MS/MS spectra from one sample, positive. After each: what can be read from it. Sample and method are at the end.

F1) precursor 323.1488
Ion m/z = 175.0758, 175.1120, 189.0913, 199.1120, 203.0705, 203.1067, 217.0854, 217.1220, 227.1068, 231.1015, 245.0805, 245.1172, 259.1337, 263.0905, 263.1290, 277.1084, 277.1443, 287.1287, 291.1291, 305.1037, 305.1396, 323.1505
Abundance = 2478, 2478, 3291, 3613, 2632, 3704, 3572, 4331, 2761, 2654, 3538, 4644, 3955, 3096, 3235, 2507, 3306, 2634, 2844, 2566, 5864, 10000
ion = C11H11O2+ loss of C6H12O4, C12H15O+ loss of C5H8O5, C12H13O2+ loss of C5H10O4, C14H15O+ loss of C3H8O5, C12H11O3+ loss of C5H12O3, C13H15O2+ loss of C4H8O4, -, -, C15H15O2+ loss of C2H8O4, -, -, C15H17O3+ loss of C2H6O3, C16H19O3+ loss of CH2O2 + H2O, -, C15H19O4+ loss of C2H4O2, C15H17O5+ loss of C2H6O, C16H21O4+ loss of CH2O2, C17H19O4+ loss of 2 H2O, -, -, C17H21O5+ loss of H2O, C17H23O6+ (precursor)
Which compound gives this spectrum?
C17H23O6+; most likely C17H22O6 as [M+H]+. No structure assigned. Estimated probability 0.86. Elutes at 215 s.

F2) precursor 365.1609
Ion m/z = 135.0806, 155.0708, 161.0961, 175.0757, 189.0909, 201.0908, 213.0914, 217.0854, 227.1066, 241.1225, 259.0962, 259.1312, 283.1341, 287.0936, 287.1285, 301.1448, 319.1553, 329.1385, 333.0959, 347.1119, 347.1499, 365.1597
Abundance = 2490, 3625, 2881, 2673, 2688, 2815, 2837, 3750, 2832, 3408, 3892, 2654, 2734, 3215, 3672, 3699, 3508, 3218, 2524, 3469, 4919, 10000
ion = C9H11O+, C8H11O3+, C11H13O+, C11H11O2+ loss of C8H14O5, -, -, C14H13O2+ loss of C5H12O5, -, -, C16H17O2+ loss of C3H8O5, -, -, C18H19O3+ loss of CH6O4, C16H15O5+ loss of C3H10O2, C17H19O4+ loss of C2H6O3, C18H21O4+ loss of CH2O2 + H2O, C18H23O5+ loss of CH2O2, C19H21O5+ loss of 2 H2O, -, -, C19H23O6+ loss of H2O, C19H25O7+ (precursor)
What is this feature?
Ion formula probably C19H25O7+. Estimated probability 0.54. Elutes at 216 s.

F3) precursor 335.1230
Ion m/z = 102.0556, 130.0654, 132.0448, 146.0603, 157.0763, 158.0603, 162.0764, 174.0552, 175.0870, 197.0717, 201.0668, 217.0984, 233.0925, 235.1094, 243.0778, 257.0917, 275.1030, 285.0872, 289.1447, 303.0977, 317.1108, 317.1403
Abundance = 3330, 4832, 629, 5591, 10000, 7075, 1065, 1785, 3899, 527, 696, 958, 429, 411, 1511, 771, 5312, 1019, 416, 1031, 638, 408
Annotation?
Likely calcium adduct ion: CaC8H24N4O6Na+. Estimated probability 0.54. Elutes at 216 s.

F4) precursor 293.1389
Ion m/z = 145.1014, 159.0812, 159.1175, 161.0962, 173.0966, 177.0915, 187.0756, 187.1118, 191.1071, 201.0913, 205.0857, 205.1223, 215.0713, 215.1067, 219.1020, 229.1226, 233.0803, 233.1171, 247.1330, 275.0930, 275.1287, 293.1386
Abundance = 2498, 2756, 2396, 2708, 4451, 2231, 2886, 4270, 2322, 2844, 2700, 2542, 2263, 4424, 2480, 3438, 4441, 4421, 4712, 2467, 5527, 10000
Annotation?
Reads as metal adduct ion. Estimated probability 0.55. Elutes at 218 s.

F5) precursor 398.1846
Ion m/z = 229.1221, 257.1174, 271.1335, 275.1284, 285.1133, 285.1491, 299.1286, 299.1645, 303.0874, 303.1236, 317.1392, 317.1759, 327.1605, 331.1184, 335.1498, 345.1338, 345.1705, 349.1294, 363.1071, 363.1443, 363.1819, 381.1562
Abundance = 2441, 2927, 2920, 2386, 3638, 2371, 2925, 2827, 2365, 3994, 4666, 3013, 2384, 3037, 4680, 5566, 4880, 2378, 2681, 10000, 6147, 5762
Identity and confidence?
Unassigned. Elutes at 218 s.

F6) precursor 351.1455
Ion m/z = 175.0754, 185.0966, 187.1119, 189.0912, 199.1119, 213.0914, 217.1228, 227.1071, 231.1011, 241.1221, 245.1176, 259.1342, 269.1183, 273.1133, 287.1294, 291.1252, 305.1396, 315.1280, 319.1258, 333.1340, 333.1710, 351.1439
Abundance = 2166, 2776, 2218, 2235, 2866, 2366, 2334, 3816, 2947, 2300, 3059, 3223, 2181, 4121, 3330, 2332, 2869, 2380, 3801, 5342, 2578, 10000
ion = C11H11O2+ loss of C7H12O5, C13H13O+ loss of C5H10O6, C13H15O+ loss of C5H8O6, C12H13O2+ loss of C6H10O5, C14H15O+ loss of C4H8O6, C14H13O2+ loss of C4H10O5, C14H17O2+ loss of C4H6O5, C15H15O2+ loss of C3H8O5, -, -, C15H17O3+ loss of C3H6O4, C16H19O3+ loss of C2H4O4, C17H17O3+ loss of CH6O4, C16H17O4+ loss of C2H6O3, C17H19O4+ loss of CH2O2 + H2O, C16H19O5+ loss of C2H4O2, C17H21O5+ loss of CH2O2, -, -, C18H21O6+ loss of H2O, -, C18H23O7+ (precursor)
Best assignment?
C18H23O7+; most likely C18H22O7 as [M+H]+. No structure assigned. Estimated probability 0.88. Elutes at 218 s.

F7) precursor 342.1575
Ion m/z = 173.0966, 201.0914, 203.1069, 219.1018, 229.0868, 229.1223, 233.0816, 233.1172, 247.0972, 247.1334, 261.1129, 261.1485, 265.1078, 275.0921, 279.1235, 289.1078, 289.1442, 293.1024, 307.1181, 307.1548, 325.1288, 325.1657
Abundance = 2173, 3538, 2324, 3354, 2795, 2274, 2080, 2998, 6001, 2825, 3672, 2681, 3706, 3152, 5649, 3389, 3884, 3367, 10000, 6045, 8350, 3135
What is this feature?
No confident match or formula. Elutes at 218 s.

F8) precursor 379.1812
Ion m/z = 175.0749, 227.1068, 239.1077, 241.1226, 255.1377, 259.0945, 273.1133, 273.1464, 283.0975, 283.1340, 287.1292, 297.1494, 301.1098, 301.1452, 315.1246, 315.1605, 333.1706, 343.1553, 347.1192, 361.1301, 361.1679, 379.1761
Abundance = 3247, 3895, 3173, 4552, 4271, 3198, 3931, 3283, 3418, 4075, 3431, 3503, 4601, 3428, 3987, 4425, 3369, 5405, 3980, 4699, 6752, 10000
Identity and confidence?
Likely calcium adduct ion: CaC16H34NO4Cl+. Estimated probability 0.51. Elutes at 219 s.

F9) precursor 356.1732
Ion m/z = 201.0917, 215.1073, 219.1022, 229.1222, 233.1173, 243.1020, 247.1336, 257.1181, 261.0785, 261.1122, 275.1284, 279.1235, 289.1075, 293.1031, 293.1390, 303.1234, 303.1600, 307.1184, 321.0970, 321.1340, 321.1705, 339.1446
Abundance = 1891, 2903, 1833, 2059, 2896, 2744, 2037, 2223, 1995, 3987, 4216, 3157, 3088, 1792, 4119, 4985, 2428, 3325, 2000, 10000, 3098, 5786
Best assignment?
Likely calcium adduct ion: CaC13H32O8+. Estimated probability 0.91. Elutes at 220 s.

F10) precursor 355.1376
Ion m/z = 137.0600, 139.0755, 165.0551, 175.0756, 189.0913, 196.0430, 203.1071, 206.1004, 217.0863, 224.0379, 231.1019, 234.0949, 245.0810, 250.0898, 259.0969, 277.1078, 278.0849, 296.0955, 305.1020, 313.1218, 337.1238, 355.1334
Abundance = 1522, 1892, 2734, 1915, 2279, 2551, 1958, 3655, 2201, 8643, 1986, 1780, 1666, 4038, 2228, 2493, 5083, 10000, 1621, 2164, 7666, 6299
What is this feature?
Likely calcium adduct ion: CaC15H27N2O3S+. Estimated probability 0.61. Elutes at 221 s.

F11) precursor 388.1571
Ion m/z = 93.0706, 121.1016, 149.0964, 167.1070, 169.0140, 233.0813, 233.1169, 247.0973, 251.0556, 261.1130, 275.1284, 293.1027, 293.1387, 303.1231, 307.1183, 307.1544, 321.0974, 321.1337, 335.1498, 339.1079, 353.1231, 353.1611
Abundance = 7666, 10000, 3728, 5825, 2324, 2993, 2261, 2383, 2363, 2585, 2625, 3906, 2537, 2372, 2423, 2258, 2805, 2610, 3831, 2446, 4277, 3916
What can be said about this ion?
Fragments with one fitting formula: 121.1016 C9H13+, 93.0706 C7H9+. Elutes at 223 s.

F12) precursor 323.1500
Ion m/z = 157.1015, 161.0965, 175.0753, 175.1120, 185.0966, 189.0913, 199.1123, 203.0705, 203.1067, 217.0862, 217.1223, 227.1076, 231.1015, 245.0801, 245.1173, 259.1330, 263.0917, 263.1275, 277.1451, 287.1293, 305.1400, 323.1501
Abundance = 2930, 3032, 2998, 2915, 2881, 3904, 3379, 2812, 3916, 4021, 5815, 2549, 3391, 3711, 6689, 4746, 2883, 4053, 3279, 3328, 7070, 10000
ion = C12H13+ loss of C5H10O6, C11H13O+ loss of C6H10O5, C11H11O2+ loss of C6H12O4, C12H15O+ loss of C5H8O5, C13H13O+ loss of C4H10O5, C12H13O2+ loss of C5H10O4, C14H15O+ loss of C3H8O5, C12H11O3+ loss of C5H12O3, C13H15O2+ loss of C4H8O4, C13H13O3+ loss of C4H10O3, C14H17O2+ loss of C3H6O4, C15H15O2+ loss of C2H8O4, C14H15O3+ loss of C3H8O3, -, C15H17O3+ loss of C2H6O3, C16H19O3+ loss of CH2O2 + H2O, C14H15O5+ loss of C3H8O, -, C16H21O4+ loss of CH2O2, C17H19O4+ loss of 2 H2O, C17H21O5+ loss of H2O, C17H23O6+ (precursor)
Annotation?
C17H23O6+; most likely C17H22O6 as [M+H]+. No structure assigned. Estimated probability 0.86. Elutes at 225 s.

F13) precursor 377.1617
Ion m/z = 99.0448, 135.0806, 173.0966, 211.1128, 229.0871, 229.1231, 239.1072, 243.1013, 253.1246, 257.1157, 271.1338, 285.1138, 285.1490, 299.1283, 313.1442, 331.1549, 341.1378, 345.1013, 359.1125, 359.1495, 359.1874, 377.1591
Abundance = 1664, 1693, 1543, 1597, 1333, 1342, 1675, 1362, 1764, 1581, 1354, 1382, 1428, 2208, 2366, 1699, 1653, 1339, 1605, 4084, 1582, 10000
ion = C5H7O2+, C9H11O+, C12H13O+, C15H15O+ loss of C5H10O6, C14H13O3+ loss of C6H12O4, C15H17O2+ loss of C5H8O5, C16H15O2+ loss of C4H10O5, -, C17H17O2+ loss of C3H8O5, -, C17H19O3+ loss of C3H6O4, C17H17O4+ loss of C3H8O3, C18H21O3+ loss of C2H4O4, C18H19O4+ loss of C2H6O3, C19H21O4+ loss of CH2O2 + H2O, C19H23O5+ loss of CH2O2, -, -, -, C20H23O6+ loss of H2O, -, C20H25O7+ (precursor)
What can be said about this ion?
C20H25O7+; most likely C20H24O7 as [M+H]+. No structure assigned. This scan alone may not settle the call. Estimated probability 0.73. Elutes at 226 s.
Ranked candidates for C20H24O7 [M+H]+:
- Ailanthone, C=C1C(O)C2(O)OCC34C(CC5C(C)=CC(=O)C(O)C5(C)C23)OC(=O)CC14 0.34
- CC1CC23OC(=O)C4C5(O)OC(C)(CC5C)C(=O)C5=CC2C(O)C1(C)OC543 0.03
- other 0.63

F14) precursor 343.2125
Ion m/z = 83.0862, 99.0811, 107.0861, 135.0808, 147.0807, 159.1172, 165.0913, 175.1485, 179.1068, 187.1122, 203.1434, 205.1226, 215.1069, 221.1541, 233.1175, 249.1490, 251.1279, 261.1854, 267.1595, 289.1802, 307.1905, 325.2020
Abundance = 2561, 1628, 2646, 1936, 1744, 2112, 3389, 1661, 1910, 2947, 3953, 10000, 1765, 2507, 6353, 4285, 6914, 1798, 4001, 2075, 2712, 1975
ion = C6H11+, C6H11O+, C8H11+, C9H11O+, C10H11O+ loss of C8H20O5, C12H15+ loss of C6H16O6, C10H13O2+ loss of C8H18O4, C13H19+ loss of C5H12O6, C11H15O2+ loss of C7H16O4, C13H15O+ loss of C5H16O5, -, -, -, C14H21O2+ loss of C4H10O4, -, C15H21O3+ loss of C3H10O3, -, C17H25O2+ loss of CH6O4, C15H23O4+ loss of C3H8O2, C18H25O3+ loss of 3 H2O, C18H27O4+ loss of 2 H2O, C18H29O5+ loss of H2O
Identity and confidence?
Ion formula probably C18H31O6+. Estimated probability 0.81. Elutes at 229 s.

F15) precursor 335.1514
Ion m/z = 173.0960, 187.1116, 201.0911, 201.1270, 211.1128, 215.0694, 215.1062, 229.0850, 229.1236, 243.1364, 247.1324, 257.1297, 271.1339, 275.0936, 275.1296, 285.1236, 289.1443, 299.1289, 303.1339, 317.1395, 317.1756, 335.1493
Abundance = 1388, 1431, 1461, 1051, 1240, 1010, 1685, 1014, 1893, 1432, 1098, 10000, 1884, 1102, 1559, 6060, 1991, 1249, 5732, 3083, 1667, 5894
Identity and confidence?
Unknown. Elutes at 229 s.

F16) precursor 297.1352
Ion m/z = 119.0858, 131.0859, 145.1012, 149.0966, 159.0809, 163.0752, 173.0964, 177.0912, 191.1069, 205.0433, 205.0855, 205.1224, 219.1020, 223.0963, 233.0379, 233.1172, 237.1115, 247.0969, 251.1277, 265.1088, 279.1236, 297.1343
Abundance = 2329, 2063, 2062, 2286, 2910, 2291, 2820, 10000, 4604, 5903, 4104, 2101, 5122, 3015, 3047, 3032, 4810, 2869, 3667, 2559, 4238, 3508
ion = C9H11+ loss of C6H10O6, C10H11+ loss of C5H10O6, C11H13+ loss of C4H8O6, C10H13O+ loss of C5H8O5, C11H11O+ loss of C4H10O5, C10H11O2+ loss of C5H10O4, C12H13O+ loss of C3H8O5, C11H13O2+ loss of C4H8O4, C12H15O2+ loss of C3H6O4, -, -, C13H17O2+ loss of C2H4O4, C13H15O3+ loss of C2H6O3, -, -, C14H17O3+ loss of CH2O2 + H2O, -, C14H15O4+ loss of CH6O2, -, C14H17O5+ loss of CH4O, C15H19O5+ loss of H2O, C15H21O6+ (precursor)
Which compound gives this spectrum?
C15H21O6+; most likely C15H20O6 as [M+H]+. No structure assigned. Estimated probability 0.79. Elutes at 230 s.

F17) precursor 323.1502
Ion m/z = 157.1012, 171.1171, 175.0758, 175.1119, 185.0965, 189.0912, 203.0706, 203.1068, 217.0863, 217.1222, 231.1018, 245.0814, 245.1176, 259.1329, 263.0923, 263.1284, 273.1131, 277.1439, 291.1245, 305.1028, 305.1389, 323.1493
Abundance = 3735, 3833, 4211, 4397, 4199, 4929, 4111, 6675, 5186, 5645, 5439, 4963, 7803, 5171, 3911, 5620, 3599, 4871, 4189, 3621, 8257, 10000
ion = C12H13+ loss of C5H10O6, C13H15+ loss of C4H8O6, C11H11O2+ loss of C6H12O4, C12H15O+ loss of C5H8O5, C13H13O+ loss of C4H10O5, C12H13O2+ loss of C5H10O4, C12H11O3+ loss of C5H12O3, C13H15O2+ loss of C4H8O4, C13H13O3+ loss of C4H10O3, -, C14H15O3+ loss of C3H8O3, C14H13O4+ loss of C3H10O2, C15H17O3+ loss of C2H6O3, C16H19O3+ loss of CH2O2 + H2O, C14H15O5+ loss of C3H8O, C15H19O4+ loss of C2H4O2, C16H17O4+ loss of CH6O2, C16H21O4+ loss of CH2O2, C16H19O5+ loss of CH4O, -, C17H21O5+ loss of H2O, C17H23O6+ (precursor)
Annotation?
C17H23O6+; most likely C17H22O6 as [M+H]+. No structure assigned. Estimated probability 0.87. Elutes at 231 s.

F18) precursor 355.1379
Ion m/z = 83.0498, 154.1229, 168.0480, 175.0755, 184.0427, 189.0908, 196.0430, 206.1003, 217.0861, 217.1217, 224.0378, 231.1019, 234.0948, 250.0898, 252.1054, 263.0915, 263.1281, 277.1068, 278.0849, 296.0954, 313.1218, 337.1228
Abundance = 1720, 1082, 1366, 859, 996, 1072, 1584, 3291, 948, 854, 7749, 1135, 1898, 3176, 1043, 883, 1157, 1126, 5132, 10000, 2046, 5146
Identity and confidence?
Likely calcium adduct ion: CaC15H27N2O3S+. Estimated probability 0.61. Elutes at 231 s.

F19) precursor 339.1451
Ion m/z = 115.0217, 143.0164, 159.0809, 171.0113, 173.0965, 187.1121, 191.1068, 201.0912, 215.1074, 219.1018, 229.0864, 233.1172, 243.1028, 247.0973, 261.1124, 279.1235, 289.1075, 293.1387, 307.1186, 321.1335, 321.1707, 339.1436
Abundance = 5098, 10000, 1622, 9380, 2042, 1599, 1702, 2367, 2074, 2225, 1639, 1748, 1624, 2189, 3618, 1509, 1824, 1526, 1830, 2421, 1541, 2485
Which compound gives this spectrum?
Likely calcium adduct ion: CaC11H27N2O7+. Estimated probability 0.55. Elutes at 233 s.

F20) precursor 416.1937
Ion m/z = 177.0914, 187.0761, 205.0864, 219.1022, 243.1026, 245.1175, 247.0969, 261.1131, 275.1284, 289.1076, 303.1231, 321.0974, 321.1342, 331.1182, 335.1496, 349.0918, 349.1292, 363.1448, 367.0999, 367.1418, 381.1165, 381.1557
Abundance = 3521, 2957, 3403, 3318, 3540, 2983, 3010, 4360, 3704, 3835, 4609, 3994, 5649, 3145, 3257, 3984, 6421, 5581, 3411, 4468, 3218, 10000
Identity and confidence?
Likely calcium adduct ion: CaC16H35NO7Na+. Estimated probability 0.73. Elutes at 233 s.

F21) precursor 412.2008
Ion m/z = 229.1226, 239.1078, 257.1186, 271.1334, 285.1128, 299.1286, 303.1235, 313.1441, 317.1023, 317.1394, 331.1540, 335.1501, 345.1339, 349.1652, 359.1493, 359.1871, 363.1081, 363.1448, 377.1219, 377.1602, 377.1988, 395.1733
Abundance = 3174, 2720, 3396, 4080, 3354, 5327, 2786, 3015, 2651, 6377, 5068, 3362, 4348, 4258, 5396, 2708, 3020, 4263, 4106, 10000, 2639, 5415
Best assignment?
No annotation. Elutes at 235 s.

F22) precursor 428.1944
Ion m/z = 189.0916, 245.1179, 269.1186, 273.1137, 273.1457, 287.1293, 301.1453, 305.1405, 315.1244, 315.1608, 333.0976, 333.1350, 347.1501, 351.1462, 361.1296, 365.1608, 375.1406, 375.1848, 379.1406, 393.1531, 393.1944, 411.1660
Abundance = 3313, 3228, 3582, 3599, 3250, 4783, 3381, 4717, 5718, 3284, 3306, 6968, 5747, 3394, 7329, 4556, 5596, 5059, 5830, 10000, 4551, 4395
ion = C12H13O2+, C15H17O3+ loss of C5H13NO6, C17H17O3+ loss of C3H13NO6, -, -, C17H19O4+ loss of C3H11NO5, C18H21O4+ loss of C2H9NO5, C17H21O5+ loss of C3H9NO4, C18H19O5+ loss of C2H11NO4, C19H23O4+ loss of CH7NO5, C17H17O7+ loss of C3H13NO2, C18H21O6+ loss of C2H9NO3, C19H23O6+ loss of CH7NO3, C18H23O7+ loss of C2H7NO2, C19H21O7+ loss of CH9NO2, C19H25O7+ loss of CH5NO2, -, -, C19H23O8+ loss of CH7NO, -, -, C20H27O9+ loss of NH3
Annotation?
C20H30NO9+; most likely C20H26O9 as [M+NH4]+. No structure assigned. Estimated probability 0.95. Elutes at 236 s.

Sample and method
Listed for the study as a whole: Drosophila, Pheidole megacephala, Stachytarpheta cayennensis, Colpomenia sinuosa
Acquired on: Q Exactive
Material: seawater dissolved organic matter
Extract: methanol (100%)
Latitude and longitude as deposited: 21.63 N, 158.04 W
Method: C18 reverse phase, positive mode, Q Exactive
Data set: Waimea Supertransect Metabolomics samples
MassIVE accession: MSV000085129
